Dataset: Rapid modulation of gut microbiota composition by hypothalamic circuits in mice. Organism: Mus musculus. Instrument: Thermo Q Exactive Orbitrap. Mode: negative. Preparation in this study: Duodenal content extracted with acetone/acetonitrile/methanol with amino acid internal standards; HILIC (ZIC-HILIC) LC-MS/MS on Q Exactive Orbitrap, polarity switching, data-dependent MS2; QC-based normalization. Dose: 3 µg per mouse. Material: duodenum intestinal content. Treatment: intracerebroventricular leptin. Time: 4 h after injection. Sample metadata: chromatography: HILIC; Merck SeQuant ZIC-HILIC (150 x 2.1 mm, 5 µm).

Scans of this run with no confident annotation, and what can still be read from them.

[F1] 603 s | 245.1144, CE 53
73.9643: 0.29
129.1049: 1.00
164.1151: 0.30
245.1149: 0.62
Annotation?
The ion is C10H17N2O5-. A better scan would help confirm this. Much of the strong signal is not assigned to this ion.

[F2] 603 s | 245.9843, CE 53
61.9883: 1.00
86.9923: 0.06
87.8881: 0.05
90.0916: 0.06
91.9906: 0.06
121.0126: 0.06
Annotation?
Candidate ion formulas, none certain: C4H9NO7PS- (68% of fragment height). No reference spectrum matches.

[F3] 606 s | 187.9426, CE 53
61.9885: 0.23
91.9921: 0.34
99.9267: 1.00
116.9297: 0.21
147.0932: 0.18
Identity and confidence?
Likely inorganic or metal-containing ion. A better scan would help confirm this. Confidence 0.78.
